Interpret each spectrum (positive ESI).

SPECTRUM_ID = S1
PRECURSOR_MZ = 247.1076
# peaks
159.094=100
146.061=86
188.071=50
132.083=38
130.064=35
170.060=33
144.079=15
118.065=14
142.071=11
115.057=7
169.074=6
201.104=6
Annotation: The ion is C13H15N2O3+. A better scan would help confirm this. RT 207 s.

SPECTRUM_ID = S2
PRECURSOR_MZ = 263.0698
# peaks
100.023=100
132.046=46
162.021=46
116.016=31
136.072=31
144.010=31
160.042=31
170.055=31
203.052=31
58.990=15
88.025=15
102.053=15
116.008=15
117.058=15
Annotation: The ion is C9H15N2O5S+. A better scan would help confirm this. RT 207 s.

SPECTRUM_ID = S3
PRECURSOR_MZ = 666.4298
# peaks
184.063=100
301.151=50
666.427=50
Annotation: Best ion formula, uncertain: C33H65NO10P+. A better scan would help confirm this. The spectrum may be mixed. RT 208 s.

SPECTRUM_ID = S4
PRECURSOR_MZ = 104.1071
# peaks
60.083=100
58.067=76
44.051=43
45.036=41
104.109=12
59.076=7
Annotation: The ion is C5H14NO+. A better scan would help confirm this. Much of the strong signal is not assigned to this ion. RT 209 s.

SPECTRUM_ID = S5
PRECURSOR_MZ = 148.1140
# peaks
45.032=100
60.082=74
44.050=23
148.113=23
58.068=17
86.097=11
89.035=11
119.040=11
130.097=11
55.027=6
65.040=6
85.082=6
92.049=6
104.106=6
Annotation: Fragments with one fitting formula: 44.050 C2H6N+. RT 209 s.

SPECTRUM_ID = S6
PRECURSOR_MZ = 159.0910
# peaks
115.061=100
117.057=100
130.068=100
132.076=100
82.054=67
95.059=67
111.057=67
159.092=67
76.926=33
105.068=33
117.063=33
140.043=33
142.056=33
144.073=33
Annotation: The ion is C10H11N2+. A better scan would help confirm this. Much of the strong signal is not assigned to this ion. RT 210 s.

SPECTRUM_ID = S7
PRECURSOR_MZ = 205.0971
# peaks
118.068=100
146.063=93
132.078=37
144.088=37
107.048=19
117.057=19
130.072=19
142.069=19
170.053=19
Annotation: C11H13N2O2+; most likely C11H12N2O2 as [M+H]+. No structure assigned. Much of the strong signal is not assigned to this ion. RT 210 s.

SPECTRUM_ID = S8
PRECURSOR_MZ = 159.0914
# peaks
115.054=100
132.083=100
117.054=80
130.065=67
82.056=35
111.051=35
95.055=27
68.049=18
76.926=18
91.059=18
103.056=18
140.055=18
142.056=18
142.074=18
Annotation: C10H11N2+; most likely C10H10N2 as [M+H]+. No structure assigned. Much of the strong signal is not assigned to this ion. RT 213 s.

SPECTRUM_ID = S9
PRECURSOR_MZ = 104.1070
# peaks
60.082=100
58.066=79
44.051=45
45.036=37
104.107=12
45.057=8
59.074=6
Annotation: The ion is C5H14NO+. A better scan would help confirm this. RT 214 s.

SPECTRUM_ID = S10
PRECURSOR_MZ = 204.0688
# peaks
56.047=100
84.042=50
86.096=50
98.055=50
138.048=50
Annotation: The ion is C8H14NO3S+. Another ion of the same compound would help confirm this. RT 216 s.

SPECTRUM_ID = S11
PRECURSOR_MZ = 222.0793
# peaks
61.012=100
56.050=81 (C3H6N+)
104.055=40
110.060=34 (C6H8NO+)
128.070=29 (C6H10NO2+ (loss of C2H6O2S))
133.032=24 (C5H9O2S+ (loss of C3H7NO2))
84.046=20
102.054=16 (C4H8NO2+)
74.024=13 (C2H4NO2+)
74.059=13 (C3H8NO+)
174.073=13
45.034=7 (C2H5O+)
72.047=7
80.047=7
Annotation: C8H16NO4S+; most likely C8H15NO4S as [M+H]+. No structure assigned. Likely class: Carboxylic acids and derivatives. Confidence 0.97. RT 216 s.
Structure candidates for C8H15NO4S [M+H]+, most likely first: N-lactoyl-Methionine, CSCCC(NC(=O)C(C)O)C(=O)O, p=0.10 | something else, p=0.90

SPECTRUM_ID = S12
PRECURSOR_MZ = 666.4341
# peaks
666.437=100 (precursor)
184.074=79
481.353=10 (C28H49O6+)
Annotation: Best ion formula, uncertain: C33H65NO10P+. Likely class: Glycerophospholipids. A better scan would help confirm this. Confidence 0.78. RT 216 s.

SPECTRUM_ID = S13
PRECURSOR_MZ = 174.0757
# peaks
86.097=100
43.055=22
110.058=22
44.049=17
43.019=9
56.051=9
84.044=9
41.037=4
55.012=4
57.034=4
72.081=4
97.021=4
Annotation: Formula candidates: C7H12NO4+ (score 0.81, explains 66%). Assuming C7H12NO4+: peaks explained: 86.097 C5H12N+, 84.044 C4H6NO+, 72.081 C4H10N+, 57.034 C3H5O+, 44.049 C2H6N+, 43.055 C3H7+, 41.037 C3H5+. RT 217 s.

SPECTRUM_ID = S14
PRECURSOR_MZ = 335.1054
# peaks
202.032=100 (C11H8NOS+)
70.067=67
171.055=67 (C10H7N2O+)
70.028=33 (C3H4NO+)
85.031=33
91.051=33 (C2H7N2O2+)
143.066=33
217.054=33 (C9H13O4S+)
217.068=33 (C13H13OS+)
220.045=33
Annotation: [M+H]+ of C16H18N2O4S; a weak lead is Penicillin G, CC1(C)SC2C(NC(=O)Cc3ccccc3)C(=O)N2C1C(=O)O or something close to it. Confidence 0.56. RT 217 s.
Structure candidates for C16H18N2O4S [M+H]+, most likely first: Penicillin G, CC1(C)SC2C(NC(=O)Cc3ccccc3)C(=O)N2C1C(=O)O, p=0.56 | something else, p=0.44

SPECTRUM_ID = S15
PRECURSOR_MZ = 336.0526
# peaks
71.036=100
88.062=75
80.949=25
86.093=25
120.075=25 (C3H10N3O2+)
137.044=25 (C5H5N4O+)
159.081=25
177.043=25
Annotation: Tentatively 5'-methylthioadenosine, CSCC1OC(n2cnc3c(N)ncnc32)C(O)C1O (C11H15N5O3S, [M+K]+). Another ion of the same compound would help confirm this. Confidence 0.56. RT 217 s.

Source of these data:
Source: Homo sapiens
Acquired on: ABI Sciex 6600 TripleTOF
Genotype: circLARP2 knockout
Material: Cultured cells
Strain: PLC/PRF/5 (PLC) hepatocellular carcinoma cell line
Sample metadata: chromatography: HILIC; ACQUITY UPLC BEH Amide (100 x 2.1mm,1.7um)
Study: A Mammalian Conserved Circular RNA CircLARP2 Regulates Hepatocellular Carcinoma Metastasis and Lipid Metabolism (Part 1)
